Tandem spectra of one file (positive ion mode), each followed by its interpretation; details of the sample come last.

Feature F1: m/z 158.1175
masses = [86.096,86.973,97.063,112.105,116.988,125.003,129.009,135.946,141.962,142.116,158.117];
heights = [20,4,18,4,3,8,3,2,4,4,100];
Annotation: Ion C8H16NO2+, likely [M+H]+ of C8H15NO2; structure open. Retention time: 128 s.

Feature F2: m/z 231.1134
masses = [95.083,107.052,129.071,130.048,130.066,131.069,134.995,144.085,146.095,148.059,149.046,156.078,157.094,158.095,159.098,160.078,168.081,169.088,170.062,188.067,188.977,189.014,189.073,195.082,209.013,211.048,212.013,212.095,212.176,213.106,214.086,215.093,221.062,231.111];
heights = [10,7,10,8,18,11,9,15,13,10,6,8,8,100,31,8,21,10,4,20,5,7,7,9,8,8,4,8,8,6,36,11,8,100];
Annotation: Tentatively Tetrahydroharman-3-carboxylic acid, CC1NC(C(=O)O)Cc2c1[nH]c1ccccc21 or a related isomer (C13H14N2O2, [M+H]+). Retention time: 103 s.
Peak assignments: 130.066: C9H8N+; 146.095: C10H12N+ (loss of C3H3NO2); 158.095: C11H12N+ (loss of C2H3NO2); 168.081: C12H10N+ (loss of CH5NO2); 214.086: C13H12NO2+ (loss of NH3); 215.093: C13H13NO2+•; 231.111: C13H15N2O2+ (precursor)
Chance of each structure for C13H14N2O2 [M+H]+: Tetrahydroharman-3-carboxylic acid, CC1NC(C(=O)O)Cc2c1[nH]c1ccccc21: 0.24; none of these: 0.76

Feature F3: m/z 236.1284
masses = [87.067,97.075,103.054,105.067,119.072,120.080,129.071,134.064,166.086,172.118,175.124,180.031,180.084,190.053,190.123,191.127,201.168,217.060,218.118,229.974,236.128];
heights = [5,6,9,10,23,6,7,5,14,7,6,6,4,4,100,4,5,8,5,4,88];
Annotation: Ion C13H18NO3+, likely [M+H]+ of C13H17NO3; structure open. Retention time: 56 s.
Peak assignments: 103.054: C8H7+; 119.072: C8H9N+•; 120.080: C8H10N+; 129.071: C10H9+; 166.086: C9H12NO2+ (loss of C4H6O); 190.123: C12H16NO+ (loss of CH2O2); 218.118: C13H16NO2+ (loss of H2O); 236.128: C13H18NO3+ (precursor)
Chance of each structure for C13H17NO3 [M+H]+: 2-(4-oxobutylamino)-3-phenylpropanoic acid, O=CCCCNC(Cc1ccccc1)C(=O)O: 0.15; 2-morpholin-4-yl-3-phenylpropanoic acid, O=C(O)C(Cc1ccccc1)N1CCOCC1: 0.11; none of these: 0.74

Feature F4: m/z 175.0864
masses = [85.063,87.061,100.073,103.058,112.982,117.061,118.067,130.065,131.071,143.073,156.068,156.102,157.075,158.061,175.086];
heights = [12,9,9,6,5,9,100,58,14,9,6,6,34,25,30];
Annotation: Composition C10H11N2O+; not identified further. This scan alone may not settle the call. Retention time: 50 s.

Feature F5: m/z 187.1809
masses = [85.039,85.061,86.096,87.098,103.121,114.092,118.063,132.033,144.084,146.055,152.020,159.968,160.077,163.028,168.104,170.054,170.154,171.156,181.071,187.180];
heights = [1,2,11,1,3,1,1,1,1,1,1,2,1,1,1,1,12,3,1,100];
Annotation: Ion C10H23N2O+, likely [M+H]+ of C10H22N2O; structure open. This scan alone may not settle the call. Retention time: 59 s.
Peak assignments: 86.096: C5H12N+; 170.154: C10H20NO+ (loss of NH3); 187.180: C10H23N2O+ (precursor)

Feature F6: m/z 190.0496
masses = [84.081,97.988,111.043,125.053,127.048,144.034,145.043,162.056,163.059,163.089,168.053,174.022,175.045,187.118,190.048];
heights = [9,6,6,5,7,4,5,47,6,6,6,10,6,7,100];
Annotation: Ion C10H8NO3+, likely [M+H]+ of C10H7NO3; structure open. Retention time: 70 s.

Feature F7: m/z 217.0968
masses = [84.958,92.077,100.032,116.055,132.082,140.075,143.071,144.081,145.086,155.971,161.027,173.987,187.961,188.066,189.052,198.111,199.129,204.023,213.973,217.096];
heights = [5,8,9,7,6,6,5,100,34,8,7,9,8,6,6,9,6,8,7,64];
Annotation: Ion C12H13N2O2+, likely [M+H]+ of C12H12N2O2; structure open. Retention time: 89 s.
Peak assignments: 144.081: C10H10N+ (loss of C2H3NO2); 217.096: C12H13N2O2+ (precursor)

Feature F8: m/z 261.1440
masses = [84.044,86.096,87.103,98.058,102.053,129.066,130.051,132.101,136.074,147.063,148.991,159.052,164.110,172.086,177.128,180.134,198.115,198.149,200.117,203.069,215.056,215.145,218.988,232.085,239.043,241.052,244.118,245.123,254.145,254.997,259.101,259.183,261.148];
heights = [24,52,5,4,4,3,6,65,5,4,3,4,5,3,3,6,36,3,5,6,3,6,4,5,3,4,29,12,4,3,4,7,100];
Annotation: Neutral losses: NH3 to 244.118, C5H7NO3 to 132.101. Low-mass fragments fit 86.096 C5H12N+, 84.044 C4H6NO+. No formula scored well. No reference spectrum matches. Retention time: 51 s.

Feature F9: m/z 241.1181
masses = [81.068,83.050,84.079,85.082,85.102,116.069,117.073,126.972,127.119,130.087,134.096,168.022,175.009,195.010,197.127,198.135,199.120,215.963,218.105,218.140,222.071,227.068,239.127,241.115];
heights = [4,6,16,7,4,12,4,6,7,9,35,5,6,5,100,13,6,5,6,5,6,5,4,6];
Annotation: Ion C11H17N2O4+, likely [M+H]+ of C11H16N2O4; structure open. Retention time: 82 s.
Peak assignments: 83.050: C5H7O+; 84.079: C5H10N+; 85.102: C6H13+; 116.069: C5H10NO2+; 130.087: C6H12NO2+; 134.096: C9H12N+; 197.127: C10H17N2O2+ (loss of CO2); 241.115: C11H17N2O4+ (precursor)

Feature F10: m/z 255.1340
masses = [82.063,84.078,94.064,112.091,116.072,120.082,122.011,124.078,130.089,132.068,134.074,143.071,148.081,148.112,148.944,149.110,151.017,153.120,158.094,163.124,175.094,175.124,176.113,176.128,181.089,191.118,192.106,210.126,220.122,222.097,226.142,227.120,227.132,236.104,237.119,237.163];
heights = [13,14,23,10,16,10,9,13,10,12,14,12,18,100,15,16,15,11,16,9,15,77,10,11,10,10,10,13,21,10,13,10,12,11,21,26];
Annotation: Composition C12H19N2O4+; not identified further. This scan alone may not settle the call. Retention time: 39 s.

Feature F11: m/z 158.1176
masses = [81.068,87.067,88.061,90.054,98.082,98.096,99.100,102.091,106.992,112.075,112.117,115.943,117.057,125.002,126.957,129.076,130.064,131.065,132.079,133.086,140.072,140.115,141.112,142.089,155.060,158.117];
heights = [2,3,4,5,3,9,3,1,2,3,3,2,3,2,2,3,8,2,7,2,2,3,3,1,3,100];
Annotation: Ion C8H16NO2+, likely [M+H]+ of C8H15NO2; structure open. Retention time: 50 s.

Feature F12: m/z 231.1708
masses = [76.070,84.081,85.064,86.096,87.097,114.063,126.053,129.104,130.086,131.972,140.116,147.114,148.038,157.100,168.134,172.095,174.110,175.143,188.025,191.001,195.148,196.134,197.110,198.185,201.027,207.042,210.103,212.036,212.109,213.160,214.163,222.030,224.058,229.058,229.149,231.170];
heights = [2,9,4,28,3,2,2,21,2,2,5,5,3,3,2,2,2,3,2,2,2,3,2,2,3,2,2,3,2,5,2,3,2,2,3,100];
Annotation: Ion C11H23N2O3+, likely [M+H]+ of C11H22N2O3; structure open. Class: Carboxylic acids and derivatives. Retention time: 41 s.
Peak assignments: 84.081: C5H10N+; 85.064: C5H9O+; 86.096: C5H12N+; 130.086: C6H12NO2+; 172.095: C8H14NO3+ (loss of C3H9N); 175.143: C8H19N2O2+ (loss of C3H4O); 195.148: C11H19N2O+ (loss of 2 H2O); 213.160: C11H21N2O2+ (loss of H2O); 231.170: C11H23N2O3+ (precursor)

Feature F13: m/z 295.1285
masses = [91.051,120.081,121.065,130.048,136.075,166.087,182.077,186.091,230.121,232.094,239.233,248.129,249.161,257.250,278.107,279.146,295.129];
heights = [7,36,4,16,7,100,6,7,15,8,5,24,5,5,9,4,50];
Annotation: [M+H]+ of C14H18N2O5; best candidate, uncertain: Glutamylphenylalanine, NC(CCC(=O)NC(Cc1ccccc1)C(=O)O)C(=O)O. Class: Carboxylic acids and derivatives. Retention time: 77 s.
Peak assignments: 120.081: C8H10N+; 121.065: C8H9O+; 136.075: C8H10NO+; 166.087: C9H12NO2+; 186.091: C12H12NO+; 232.094: C13H14NO3+ (loss of CH5NO2); 295.129: C14H19N2O5+ (precursor)
Chance of each structure for C14H18N2O5 [M+H]+: Glutamylphenylalanine, NC(CCC(=O)NC(Cc1ccccc1)C(=O)O)C(=O)O: 0.58; none of these: 0.42

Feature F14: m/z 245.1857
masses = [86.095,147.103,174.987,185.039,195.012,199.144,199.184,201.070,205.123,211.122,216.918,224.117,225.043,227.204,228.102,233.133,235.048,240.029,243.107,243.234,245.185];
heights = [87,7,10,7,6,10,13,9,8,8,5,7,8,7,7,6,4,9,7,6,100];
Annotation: Ion C12H25N2O3+, likely [M+H]+ of C12H24N2O3; structure open. Class: Carboxylic acids and derivatives. Retention time: 96 s.
Peak assignments: 86.095: C5H12N+; 199.144: C10H19N2O2+ (loss of C2H6O); 245.185: C12H25N2O3+ (precursor)
Chance of each structure for C12H24N2O3 [M+H]+: Leucylleucine, CC(C)CC(N)C(=O)NC(CC(C)C)C(=O)O: 0.14; H-Leu-Ile-OH, CCC(C)C(NC(=O)C(N)CC(C)C)C(=O)O: 0.10; H-Ile-Leu-OH, CCC(C)C(N)C(=O)NC(CC(C)C)C(=O)O: 0.05; Isoleucylisoleucine, CCC(C)C(N)C(=O)NC(C(=O)O)C(C)CC: 0.04; 2-[[(2S,3S)-2-amino-3-methylpentanoyl]amino]hexanoic acid, CCCCC(NC(=O)C(N)C(C)CC)C(=O)O: 0.03; none of these: 0.64

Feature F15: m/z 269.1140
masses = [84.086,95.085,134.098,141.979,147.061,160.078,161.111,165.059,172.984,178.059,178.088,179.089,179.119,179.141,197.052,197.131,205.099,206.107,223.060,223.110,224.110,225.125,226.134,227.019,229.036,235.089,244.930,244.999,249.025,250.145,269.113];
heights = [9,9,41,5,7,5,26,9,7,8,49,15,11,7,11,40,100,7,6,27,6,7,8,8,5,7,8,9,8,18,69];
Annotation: Tentative composition C12H17N2O5+. This scan alone may not settle the call. Retention time: 102 s.

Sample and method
Source: Homo sapiens
Instrument: maXis
Study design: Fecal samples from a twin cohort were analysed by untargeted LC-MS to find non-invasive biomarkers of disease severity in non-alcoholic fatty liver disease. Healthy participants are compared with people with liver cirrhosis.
Sample metadata: material: feces; clinical group: healthy; extract: methanol-water (1:1); method: reverse phase C18, ESI positive, maXis II
Data set: twin study
Keywords: fecal, NAFLD, twins
Repository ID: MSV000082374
